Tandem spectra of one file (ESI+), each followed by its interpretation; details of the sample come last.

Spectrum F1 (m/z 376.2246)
57.0706 10 C4H9+
64.0057 2
67.0545 2
69.0706 3
71.0861 3
74.0970 77 C4H12N+
75.1004 3
81.0704 4 C6H9+
85.0654 3
85.1014 3
86.9426 2
89.0601 8
93.0698 3 C7H9+
95.0857 5 C7H11+
105.0700 4 C8H9+
107.0860 3 C8H11+
109.1013 4 C8H13+
119.0856 3
121.0650 2
123.1172 2
131.0854 2
133.1016 3
135.1167 5 C10H15+
145.1004 3
147.1157 3
191.1784 3
195.1168 3 C15H15+
195.1374 2
200.0143 2
220.7543 5
261.0918 2
376.2244 100 precursor
Annotation: Tentative composition C20H35KNO3+. Another ion of the same compound would help confirm this. Confidence 0.74. RT = 537 s

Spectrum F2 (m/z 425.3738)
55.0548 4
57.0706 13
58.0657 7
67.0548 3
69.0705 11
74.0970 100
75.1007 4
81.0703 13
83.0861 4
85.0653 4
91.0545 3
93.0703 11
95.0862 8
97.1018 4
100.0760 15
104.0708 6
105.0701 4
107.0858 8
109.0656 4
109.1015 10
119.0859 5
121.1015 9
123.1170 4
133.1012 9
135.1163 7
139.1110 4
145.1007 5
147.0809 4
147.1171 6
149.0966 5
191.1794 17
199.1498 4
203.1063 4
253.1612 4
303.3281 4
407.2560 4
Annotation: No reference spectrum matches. Ranked ion formulas (unconfirmed): C25H49N2O3+ (70% of fragment height). Top candidate: [M+H]+ of C25H48N2O3. Under C25H49N2O3+: fragment formulas: 191.1794 C14H23+, 149.0966 C10H13O+, 147.1171 C11H15+, 145.1007 C11H13+, 139.1110 C9H15O+, 135.1163 C10H15+, 123.1170 C9H15+, 119.0859 C9H11+, 109.1015 C8H13+, 107.0858 C8H11+, 105.0701 C8H9+, 104.0708 C4H10NO2+, 100.0760 C5H10NO+, 97.1018 C7H13+, 95.0862 C7H11+, 93.0703 C7H9+, 81.0703 C6H9+, 74.0970 C4H12N+, 69.0705 C5H9+, 58.0657 C3H8N+, 57.0706 C4H9+, 55.0548 C4H7+. RT = 546 s

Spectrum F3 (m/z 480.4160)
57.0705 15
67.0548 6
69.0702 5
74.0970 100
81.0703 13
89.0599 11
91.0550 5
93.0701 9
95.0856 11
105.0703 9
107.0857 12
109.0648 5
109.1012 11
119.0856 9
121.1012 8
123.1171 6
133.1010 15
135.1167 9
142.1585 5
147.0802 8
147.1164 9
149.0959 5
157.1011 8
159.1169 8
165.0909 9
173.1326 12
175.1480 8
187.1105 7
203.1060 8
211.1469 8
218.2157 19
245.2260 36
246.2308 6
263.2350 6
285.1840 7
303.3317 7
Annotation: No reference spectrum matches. Formula: undetermined. Low-mass fragments fit 173.1326 C13H17+, 159.1169 C12H15+, 157.1011 C12H13+, 149.0959 C10H13O+, 147.0802 C10H11O+, 135.1167 C10H15+, 123.1171 C9H15+, 119.0856 C9H11+, 109.1012 C8H13+, 109.0648 C7H9O+, 107.0857 C8H11+, 105.0703 C8H9+, 95.0856 C7H11+, 93.0701 C7H9+, 89.0599 C4H9O2+, 81.0703 C6H9+, 69.0702 C5H9+. RT = 537 s

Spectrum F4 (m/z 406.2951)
57.0706 14 C4H9+
69.0702 5 C5H9+
74.0970 100
75.1002 5
81.0703 6 C6H9+
95.0859 16 C7H11+
99.0808 4
105.0699 3
107.0859 6 C8H11+
109.1012 8 C8H13+
113.0964 19 C7H13O+
119.0855 7 C9H11+
121.1010 6
131.0857 4
133.1008 14
135.1167 4
145.1003 4
147.1165 5 C11H15+
157.1015 3
159.1163 6 C12H15+
163.1484 3
171.1164 3
173.1319 5 C13H17+
175.1479 5 C13H19+
187.1475 5 C14H19+
193.1221 8 C12H17O2+
199.1485 4 C15H19+
203.1063 9 C13H15O2+
209.1168 11 C12H17O3+
243.1743 3
307.2426 8 C23H31+
325.2498 10
353.2455 12
354.2498 4
371.2578 28 C24H35O3+
372.2598 8
Annotation: Tentative composition C24H40NO4+. Class: Steroids and steroid derivatives. Confidence 0.86. RT = 529 s

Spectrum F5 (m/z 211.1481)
57.0705 4 C4H9+
67.0546 2
69.0703 3
71.0495 2
71.0860 2
73.0289 3
81.0702 3
95.0858 4 C7H11+
98.9845 55
109.1010 2
123.0805 6
141.0699 8 C11H9+
153.0910 5
154.0778 10
155.0856 7 C12H11+
168.0930 3
169.1010 100 C13H13+
170.1043 15
171.0805 2
173.1320 4 C13H17+
180.0690 5
183.1161 3
196.1258 2
211.1492 30 precursor
Annotation: Tentative composition C16H19+. Confidence 0.79. RT = 535 s

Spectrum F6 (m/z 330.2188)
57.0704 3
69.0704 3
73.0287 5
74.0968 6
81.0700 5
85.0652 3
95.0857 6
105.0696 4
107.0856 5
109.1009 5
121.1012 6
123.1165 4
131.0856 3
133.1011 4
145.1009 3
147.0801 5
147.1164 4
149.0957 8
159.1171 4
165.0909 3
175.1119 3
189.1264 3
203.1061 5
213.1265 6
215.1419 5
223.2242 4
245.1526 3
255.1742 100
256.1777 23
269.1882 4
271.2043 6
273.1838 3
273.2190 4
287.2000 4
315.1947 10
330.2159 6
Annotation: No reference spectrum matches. Formula: undetermined. Low-mass fragments fit 107.0856 C8H11+, 95.0857 C7H11+, 81.0700 C6H9+, 74.0968 C4H12N+. RT = 523 s

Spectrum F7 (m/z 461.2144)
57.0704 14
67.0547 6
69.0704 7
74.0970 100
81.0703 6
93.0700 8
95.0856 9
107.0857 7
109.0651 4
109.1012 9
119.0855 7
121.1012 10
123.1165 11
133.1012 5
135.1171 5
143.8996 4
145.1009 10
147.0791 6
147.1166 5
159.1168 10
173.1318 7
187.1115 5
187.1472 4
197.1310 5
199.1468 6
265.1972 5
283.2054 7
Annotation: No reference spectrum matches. Formula: undetermined. Low-mass fragments fit 159.1168 C12H15+, 119.0855 C9H11+, 109.1012 C8H13+, 107.0857 C8H11+, 95.0856 C7H11+, 93.0700 C7H9+, 81.0703 C6H9+, 69.0704 C5H9+, 67.0547 C5H7+. RT = 535 s

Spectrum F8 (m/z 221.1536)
57.0706 100 C4H9+
58.0740 6
59.0498 3
90.9767 3
95.0863 2
107.0855 2
119.0858 6 C9H11+
121.1010 4
123.0802 3
133.1008 3
137.0599 7 C8H9O2+
137.0960 5 C9H13O+
147.0800 3
151.0752 3
155.9746 6
156.9817 2
161.1322 3
165.0911 17 C10H13O2+
166.0939 3
175.1479 3
177.1271 2
177.9561 4
200.9727 5
207.1382 6 C13H19O2+
221.1533 11 precursor
Annotation: [M+H]+ of C14H20O2; best candidate, uncertain: 2,6-Di-tert-butyl-1,4-benzoquinone, CC(C)(C)C1=CC(=O)C=C(C(C)(C)C)C1=O. Confidence 0.59. RT = 529 s.
Candidates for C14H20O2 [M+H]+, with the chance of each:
0.59 2,6-Di-tert-butyl-1,4-benzoquinone, CC(C)(C)C1=CC(=O)C=C(C(C)(C)C)C1=O
0.13 CC(C)(C)C1=CC(=O)C(C(C)(C)C)=CC1=O
0.05 3,5-Di-tert-butyl-o-benzoquinone, CC(C)(C)C1=CC(=O)C(=O)C(C(C)(C)C)=C1
0.23 other

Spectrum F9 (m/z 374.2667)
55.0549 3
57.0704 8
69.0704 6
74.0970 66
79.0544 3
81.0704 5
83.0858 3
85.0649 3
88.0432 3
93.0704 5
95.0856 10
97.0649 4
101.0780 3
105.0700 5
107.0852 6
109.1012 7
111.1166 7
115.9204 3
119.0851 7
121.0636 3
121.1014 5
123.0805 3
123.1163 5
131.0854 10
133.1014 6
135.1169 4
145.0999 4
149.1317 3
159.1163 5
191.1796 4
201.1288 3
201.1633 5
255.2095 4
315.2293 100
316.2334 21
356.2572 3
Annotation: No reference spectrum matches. Ranked ion formulas (unconfirmed): C21H35F3NO+ (72% of fragment height). Low-mass fragments fit 131.0854 C10H11+, 111.1166 C8H15+, 109.1012 C8H13+, 95.0856 C7H11+, 93.0704 C7H9+, 74.0970 C4H12N+, 69.0704 C5H9+, 57.0704 C4H9+. RT = 545 s

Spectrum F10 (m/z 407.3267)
55.0549 3
57.0704 8 C4H9+
69.0704 4
74.0970 100 C4H12N+
75.1002 6
80.9483 3
81.0703 6 C6H9+
83.0860 2
89.0597 2
95.0858 3
105.0702 3
107.0861 3
109.1012 5 C8H13+
119.0854 3
121.1009 3
123.1170 2
133.1008 5
149.1321 3
151.1119 2
159.1172 3
185.1314 2
213.1269 3
245.2261 18 C18H29+
246.2293 3
253.1580 2
271.2404 2
336.1594 19
337.1623 4
Annotation: Tentative composition C24H43N2O3+. Another ion of the same compound would help confirm this. Confidence 0.58. RT = 537 s

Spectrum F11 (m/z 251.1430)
57.0706 2
67.0548 3
69.0705 3
81.0703 5 C6H9+
95.0858 7 C7H11+
109.1015 3
121.1013 2
155.0856 3
166.0774 9
169.1008 2
181.1010 29 C14H13+
182.1039 5
191.1795 2
195.1160 2
197.1334 4
209.0722 2
209.0959 100 C15H13O+
209.1326 6 C16H17+
210.0994 18
211.1477 3
251.1428 23 precursor
Annotation: C18H19O+; most likely C18H18O as [M+H]+. No structure assigned. Confidence 0.85. RT = 544 s

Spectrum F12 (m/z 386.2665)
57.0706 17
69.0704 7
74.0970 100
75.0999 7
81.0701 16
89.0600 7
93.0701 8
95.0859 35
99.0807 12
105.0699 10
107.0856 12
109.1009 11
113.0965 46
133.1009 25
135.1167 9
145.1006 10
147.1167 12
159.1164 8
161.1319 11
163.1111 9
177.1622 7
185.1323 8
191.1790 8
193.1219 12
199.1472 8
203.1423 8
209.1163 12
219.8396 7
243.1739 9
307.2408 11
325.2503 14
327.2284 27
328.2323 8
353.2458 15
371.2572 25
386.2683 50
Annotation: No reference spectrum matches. Formula: undetermined. Low-mass fragments fit 147.1167 C11H15+, 135.1167 C10H15+, 113.0965 C7H13O+, 109.1009 C8H13+, 107.0856 C8H11+, 105.0699 C8H9+, 99.0807 C6H11O+, 95.0859 C7H11+, 93.0701 C7H9+, 89.0600 C4H9O2+, 81.0701 C6H9+, 69.0704 C5H9+. RT = 529 s

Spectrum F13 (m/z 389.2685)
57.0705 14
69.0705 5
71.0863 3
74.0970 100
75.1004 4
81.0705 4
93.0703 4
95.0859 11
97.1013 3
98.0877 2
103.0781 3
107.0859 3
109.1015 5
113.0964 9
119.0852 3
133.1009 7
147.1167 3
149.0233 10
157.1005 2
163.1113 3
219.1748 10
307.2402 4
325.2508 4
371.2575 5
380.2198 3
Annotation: Tentative composition C24H37O4+. Some main peaks are unassigned, so the spectrum may be mixed. RT = 531 s

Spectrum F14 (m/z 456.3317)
57.0706 10 C4H9+
69.0707 2
74.0970 100
75.1004 4
81.0705 4
95.0862 10 C7H11+
105.0702 5 C8H9+
107.0857 5 C8H11+
109.1015 2
119.0851 3
121.1011 4
123.1174 3
127.0751 2
131.0863 3
133.1013 3
145.1014 3
147.1169 5 C11H15+
159.1169 3
173.1326 3
215.8321 2
269.1890 3
287.1995 3
Annotation: Tentative composition C25H46NO6+. Confidence 0.76. RT = 521 s

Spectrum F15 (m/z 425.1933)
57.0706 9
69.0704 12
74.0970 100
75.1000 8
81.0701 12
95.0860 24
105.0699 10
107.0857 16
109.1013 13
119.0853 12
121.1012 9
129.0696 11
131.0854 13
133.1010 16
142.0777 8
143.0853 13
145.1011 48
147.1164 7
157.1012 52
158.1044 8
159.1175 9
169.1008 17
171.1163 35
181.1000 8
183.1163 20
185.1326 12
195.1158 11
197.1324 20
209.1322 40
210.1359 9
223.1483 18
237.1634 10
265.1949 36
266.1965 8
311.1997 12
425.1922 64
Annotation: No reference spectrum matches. Formula: undetermined. Low-mass fragments fit 159.1175 C12H15+, 157.1012 C12H13+, 145.1011 C11H13+, 143.0853 C11H11+, 131.0854 C10H11+, 119.0853 C9H11+, 109.1013 C8H13+, 107.0857 C8H11+, 105.0699 C8H9+, 95.0860 C7H11+, 81.0701 C6H9+, 74.0970 C4H12N+, 69.0704 C5H9+. RT = 525 s

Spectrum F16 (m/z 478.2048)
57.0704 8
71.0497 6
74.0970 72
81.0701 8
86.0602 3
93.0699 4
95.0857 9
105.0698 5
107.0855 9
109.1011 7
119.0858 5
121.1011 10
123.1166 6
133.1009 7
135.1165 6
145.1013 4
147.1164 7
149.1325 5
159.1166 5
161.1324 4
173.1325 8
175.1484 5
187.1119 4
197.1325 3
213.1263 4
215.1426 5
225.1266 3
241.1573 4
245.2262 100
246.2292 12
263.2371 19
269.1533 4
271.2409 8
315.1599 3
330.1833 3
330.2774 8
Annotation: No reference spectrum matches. Formula: undetermined. Low-mass fragments fit 173.1325 C13H17+, 159.1166 C12H15+, 149.1325 C11H17+, 123.1166 C9H15+, 109.1011 C8H13+, 107.0855 C8H11+, 95.0857 C7H11+, 81.0701 C6H9+, 74.0970 C4H12N+, 71.0497 C4H7O+, 57.0704 C4H9+. RT = 534 s

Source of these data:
Source given for the study: environmental samples
Mass spectrometer: Q Exactive HF
Preparation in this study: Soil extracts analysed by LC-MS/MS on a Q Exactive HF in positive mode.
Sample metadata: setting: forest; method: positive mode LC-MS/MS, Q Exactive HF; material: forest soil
Project: Tuebingen Forest Soil Meta-Metabolome
